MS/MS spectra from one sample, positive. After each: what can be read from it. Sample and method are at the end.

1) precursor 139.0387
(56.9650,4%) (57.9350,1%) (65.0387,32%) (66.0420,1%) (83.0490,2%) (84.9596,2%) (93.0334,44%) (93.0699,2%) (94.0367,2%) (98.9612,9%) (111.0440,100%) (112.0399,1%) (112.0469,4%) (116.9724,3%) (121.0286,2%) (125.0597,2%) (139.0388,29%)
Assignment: [M+H]+ of C7H6O3; best candidate, uncertain: 3,4-Dihydroxybenzaldehyde, O=Cc1ccc(O)c(O)c1. Estimated probability 0.60. Eluted at 5.7 min.
Structure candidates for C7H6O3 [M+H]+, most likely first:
  3,4-Dihydroxybenzaldehyde, O=Cc1ccc(O)c(O)c1, p=0.60
  2,3-Dihydroxybenzaldehyde, O=Cc1cccc(O)c1O, p=0.06
  2,5-Dihydroxybenzaldehyde, O=Cc1cc(O)ccc1O, p=0.04
  not listed, p=0.30
Fragment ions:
  65.0387 C5H5+
  93.0334 C6H5O+
  111.0440 C6H7O2+
  139.0388 precursor

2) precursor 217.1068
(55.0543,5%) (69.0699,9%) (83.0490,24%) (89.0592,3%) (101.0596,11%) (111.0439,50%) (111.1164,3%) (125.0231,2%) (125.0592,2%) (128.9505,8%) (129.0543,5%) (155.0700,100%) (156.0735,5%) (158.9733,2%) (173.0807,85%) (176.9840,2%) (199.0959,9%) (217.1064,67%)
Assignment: [M+H]+ of C10H16O5; best candidate, uncertain: Lactone G (AA-DEG), O=C1CCCCC(=O)OCCOCCO1. Estimated probability 0.61. Eluted at 5.7 min.
Structure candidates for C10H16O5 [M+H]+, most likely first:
  Lactone G (AA-DEG), O=C1CCCCC(=O)OCCOCCO1, p=0.61
  not listed, p=0.39
Fragment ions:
  55.0543 C4H7+
  69.0699 C5H9+
  83.0490 C5H7O+
  101.0596 C5H9O2+
  111.0439 C6H7O2+
  129.0543 C6H9O3+
  155.0700 C8H11O3+
  173.0807 C8H13O4+
  199.0959 C10H15O4+
  217.1064 precursor

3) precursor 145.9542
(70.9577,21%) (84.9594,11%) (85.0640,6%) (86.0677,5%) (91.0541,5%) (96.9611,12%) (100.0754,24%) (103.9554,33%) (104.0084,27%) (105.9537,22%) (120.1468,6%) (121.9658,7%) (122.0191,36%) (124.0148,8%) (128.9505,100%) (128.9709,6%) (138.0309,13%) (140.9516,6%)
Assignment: Likely inorganic or metal-containing ion. Estimated probability 0.80. Eluted at 5.6 min.

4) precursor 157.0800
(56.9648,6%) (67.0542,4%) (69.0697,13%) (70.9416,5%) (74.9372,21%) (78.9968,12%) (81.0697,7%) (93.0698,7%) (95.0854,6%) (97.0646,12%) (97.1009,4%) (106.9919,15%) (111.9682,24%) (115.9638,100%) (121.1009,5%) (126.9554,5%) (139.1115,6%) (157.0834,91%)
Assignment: By mass alone: 95.0854 C7H11+, 93.0698 C7H9+, 81.0697 C6H9+, 69.0697 C5H9+. No formula scored well. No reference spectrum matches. Eluted at 5.7 min.

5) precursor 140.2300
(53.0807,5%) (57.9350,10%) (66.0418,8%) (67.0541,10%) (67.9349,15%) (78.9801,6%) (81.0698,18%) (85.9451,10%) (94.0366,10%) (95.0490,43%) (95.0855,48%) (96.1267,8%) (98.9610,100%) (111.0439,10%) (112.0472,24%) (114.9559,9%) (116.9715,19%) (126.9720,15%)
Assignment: No formula scored well. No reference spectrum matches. Eluted at 5.7 min.

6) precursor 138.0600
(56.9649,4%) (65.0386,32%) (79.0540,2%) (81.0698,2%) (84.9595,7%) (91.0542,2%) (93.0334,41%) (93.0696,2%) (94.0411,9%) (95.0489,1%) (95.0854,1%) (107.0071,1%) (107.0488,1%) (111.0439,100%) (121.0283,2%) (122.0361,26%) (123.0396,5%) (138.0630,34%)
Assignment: No formula scored well. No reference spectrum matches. Eluted at 5.7 min.

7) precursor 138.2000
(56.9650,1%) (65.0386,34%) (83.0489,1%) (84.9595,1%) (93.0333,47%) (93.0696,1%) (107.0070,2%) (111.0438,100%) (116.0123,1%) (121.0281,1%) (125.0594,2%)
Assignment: No formula scored well. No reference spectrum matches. Eluted at 5.6 min.

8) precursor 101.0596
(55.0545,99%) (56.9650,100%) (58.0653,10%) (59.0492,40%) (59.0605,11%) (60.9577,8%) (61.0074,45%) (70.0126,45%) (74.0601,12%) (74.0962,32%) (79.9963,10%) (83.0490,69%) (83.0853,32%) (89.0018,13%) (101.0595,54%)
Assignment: The ion is C5H9O2+. May be an in-source fragment. Eluted at 5.7 min.

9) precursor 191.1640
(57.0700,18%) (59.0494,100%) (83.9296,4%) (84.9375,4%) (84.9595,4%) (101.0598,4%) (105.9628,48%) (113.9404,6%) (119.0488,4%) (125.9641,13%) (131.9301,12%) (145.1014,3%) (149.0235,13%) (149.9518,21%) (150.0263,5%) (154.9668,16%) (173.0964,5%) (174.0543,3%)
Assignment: C10H23O3+; most likely C10H22O3 as [M+H]+. No structure assigned. Much of the strong signal is not assigned to this ion. Eluted at 5.7 min.

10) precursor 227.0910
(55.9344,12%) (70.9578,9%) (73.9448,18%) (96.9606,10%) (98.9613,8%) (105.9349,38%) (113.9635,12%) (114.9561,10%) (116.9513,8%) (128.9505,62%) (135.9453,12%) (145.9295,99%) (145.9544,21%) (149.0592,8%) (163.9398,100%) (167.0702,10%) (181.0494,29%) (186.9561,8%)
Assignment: C11H15O5+; most likely C11H14O5 as [M+H]+. No structure assigned. Much of the strong signal is not assigned to this ion. Eluted at 5.8 min.

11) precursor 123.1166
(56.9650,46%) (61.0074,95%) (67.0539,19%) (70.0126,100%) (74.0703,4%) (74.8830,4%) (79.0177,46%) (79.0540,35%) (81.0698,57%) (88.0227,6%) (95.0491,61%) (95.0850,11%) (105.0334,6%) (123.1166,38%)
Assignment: Tentative composition C9H15+. The call may need more than this one scan. Eluted at 5.6 min.

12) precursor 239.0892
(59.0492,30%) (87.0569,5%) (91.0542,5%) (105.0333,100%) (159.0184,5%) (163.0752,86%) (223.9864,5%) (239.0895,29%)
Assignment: [M+Na]+ of C10H16O5; best candidate, uncertain: Lactone G (AA-DEG), O=C1CCCCC(=O)OCCOCCO1. Another ion of the same compound would help confirm this. Estimated probability 0.53. Eluted at 5.8 min.
Fragment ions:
  59.0492 C3H7O+
  91.0542 C7H7+
  105.0333 C7H5O+
  163.0752 C10H11O2+
  239.0895 precursor

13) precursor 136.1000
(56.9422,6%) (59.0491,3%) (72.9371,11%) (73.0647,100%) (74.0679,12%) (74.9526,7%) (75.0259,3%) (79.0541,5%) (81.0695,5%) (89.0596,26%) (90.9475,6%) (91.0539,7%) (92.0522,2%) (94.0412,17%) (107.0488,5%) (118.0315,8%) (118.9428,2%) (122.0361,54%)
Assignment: By mass alone: 91.0539 C7H7+, 81.0695 C6H9+. No formula scored well. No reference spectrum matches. Eluted at 5.8 min.

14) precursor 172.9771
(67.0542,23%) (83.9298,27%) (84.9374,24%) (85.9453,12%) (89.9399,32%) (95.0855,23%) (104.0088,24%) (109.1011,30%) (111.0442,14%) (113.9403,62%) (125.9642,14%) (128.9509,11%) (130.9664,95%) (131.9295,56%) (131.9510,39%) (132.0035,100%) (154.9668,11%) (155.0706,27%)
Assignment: Reads as iron adduct ion (FeC4H7NO3+). Estimated probability 0.96. Eluted at 5.7 min.

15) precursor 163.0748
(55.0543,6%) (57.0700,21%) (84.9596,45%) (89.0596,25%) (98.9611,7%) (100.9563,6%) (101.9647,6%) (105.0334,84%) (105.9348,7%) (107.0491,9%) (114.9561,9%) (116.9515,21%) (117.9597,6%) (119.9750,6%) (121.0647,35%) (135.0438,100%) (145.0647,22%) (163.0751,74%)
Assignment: C10H11O2+; most likely C10H10O2 as [M+H]+. No structure assigned. Estimated probability 0.85. Eluted at 5.6 min.
Structure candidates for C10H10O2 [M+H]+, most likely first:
  Benzoylacetone, CC(=O)CC(=O)c1ccccc1, p=0.05
  3,4-dihydro-2H-cyclohepta[b]pyran-9-one, O=c1ccccc2c1OCCC2, p=0.05
  not listed, p=0.90
Fragment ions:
  55.0543 C4H7+
  105.0334 C7H5O+
  107.0491 C7H7O+
  121.0647 C8H9O+
  135.0438 C8H7O2+
  145.0647 C10H9O+
  163.0751 precursor

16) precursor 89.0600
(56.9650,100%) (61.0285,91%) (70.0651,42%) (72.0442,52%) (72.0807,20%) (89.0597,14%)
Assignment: Mass differences fit C2H4 to 61.0285. By mass alone: 61.0285 C2H5O2+. No formula scored well. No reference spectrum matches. Eluted at 5.8 min.

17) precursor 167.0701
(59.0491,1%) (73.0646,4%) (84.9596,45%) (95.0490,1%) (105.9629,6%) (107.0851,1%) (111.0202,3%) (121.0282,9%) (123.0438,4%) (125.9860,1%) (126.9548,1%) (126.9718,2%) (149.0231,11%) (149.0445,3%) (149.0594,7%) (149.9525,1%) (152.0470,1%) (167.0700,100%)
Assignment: C9H11O3+; most likely C9H10O3 as [M+H]+. No structure assigned. Eluted at 5.8 min.

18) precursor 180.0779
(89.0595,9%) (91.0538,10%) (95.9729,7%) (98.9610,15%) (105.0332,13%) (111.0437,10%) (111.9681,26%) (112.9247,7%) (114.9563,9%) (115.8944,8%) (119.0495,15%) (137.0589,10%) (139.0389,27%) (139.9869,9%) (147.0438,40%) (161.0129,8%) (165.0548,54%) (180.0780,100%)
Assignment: By mass alone: 139.0389 C7H7O3+, 111.0437 C6H7O2+, 91.0538 C7H7+, 89.0595 C4H9O2+. Formula candidates: C6H15NO3P+ 0.15. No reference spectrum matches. Eluted at 5.6 min.

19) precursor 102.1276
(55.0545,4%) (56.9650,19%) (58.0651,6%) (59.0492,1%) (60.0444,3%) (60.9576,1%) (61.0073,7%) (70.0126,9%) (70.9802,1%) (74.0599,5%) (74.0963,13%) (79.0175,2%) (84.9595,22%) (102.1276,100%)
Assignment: The ion is C6H16N+. Eluted at 5.7 min.

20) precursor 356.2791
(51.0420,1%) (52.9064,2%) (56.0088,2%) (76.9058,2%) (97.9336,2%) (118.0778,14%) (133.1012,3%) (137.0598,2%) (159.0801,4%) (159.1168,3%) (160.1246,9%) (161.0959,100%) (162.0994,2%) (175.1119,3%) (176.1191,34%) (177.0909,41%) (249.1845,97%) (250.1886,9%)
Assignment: [M+NH4]+ of C20H34O4; best candidate, uncertain: 1,4-bis(2-tert-butylperoxypropan-2-yl)benzene, CC(C)(C)OOC(C)(C)c1ccc(C(C)(C)OOC(C)(C)C)cc1. Estimated probability 0.57. Eluted at 5.8 min.
Structure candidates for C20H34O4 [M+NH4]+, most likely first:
  1,4-bis(2-tert-butylperoxypropan-2-yl)benzene, CC(C)(C)OOC(C)(C)c1ccc(C(C)(C)OOC(C)(C)C)cc1, p=0.57
  not listed, p=0.43
Fragment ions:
  118.0778 C9H10+•
  159.0801 C11H11O+
  161.0959 C11H13O+
  176.1191 C12H16O+•
  177.0909 C11H13O2+

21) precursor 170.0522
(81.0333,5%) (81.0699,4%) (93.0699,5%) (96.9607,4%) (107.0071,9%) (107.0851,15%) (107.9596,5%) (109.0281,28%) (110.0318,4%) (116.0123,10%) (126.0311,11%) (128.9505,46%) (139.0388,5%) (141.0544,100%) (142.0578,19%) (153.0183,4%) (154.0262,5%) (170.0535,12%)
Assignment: C8H9O4+; most likely C8H8O4 as [M+H]+. No structure assigned. The selected precursor is its M+1 isotope peak. Estimated probability 0.91. Eluted at 5.6 min.

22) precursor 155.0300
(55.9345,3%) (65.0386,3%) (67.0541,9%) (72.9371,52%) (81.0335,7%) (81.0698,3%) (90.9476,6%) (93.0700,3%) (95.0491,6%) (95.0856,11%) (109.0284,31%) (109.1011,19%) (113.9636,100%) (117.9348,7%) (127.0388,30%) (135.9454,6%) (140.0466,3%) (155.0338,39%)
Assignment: No formula scored well. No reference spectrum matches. Eluted at 5.8 min.

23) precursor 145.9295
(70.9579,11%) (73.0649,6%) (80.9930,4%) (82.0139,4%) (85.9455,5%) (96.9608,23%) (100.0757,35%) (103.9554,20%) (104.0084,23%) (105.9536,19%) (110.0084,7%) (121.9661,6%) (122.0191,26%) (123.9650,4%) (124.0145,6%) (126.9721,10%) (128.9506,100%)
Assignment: Reads as iron adduct ion (FeC2H2O4+). Estimated probability 0.97. Eluted at 5.7 min.

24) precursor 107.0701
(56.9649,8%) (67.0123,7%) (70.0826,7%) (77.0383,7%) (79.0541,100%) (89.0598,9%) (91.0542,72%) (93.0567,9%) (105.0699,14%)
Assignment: The ion is C4H11O3+. Much of the strong signal is not assigned to this ion. Eluted at 5.7 min.

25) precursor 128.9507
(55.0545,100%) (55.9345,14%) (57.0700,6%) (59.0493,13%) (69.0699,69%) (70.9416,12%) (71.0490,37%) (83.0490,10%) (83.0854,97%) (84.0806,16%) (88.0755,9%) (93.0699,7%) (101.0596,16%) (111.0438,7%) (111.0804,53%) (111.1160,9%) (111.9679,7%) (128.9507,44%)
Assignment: No formula scored well. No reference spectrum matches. Eluted at 5.8 min.

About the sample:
The study covers: Bacteria, Fungi
Acquired on: Q Exactive Plus
Extract: 50% methanol soak
Material: wood shavings extract
Method: reverse phase LC-MS/MS, Q Exactive Plus
Title: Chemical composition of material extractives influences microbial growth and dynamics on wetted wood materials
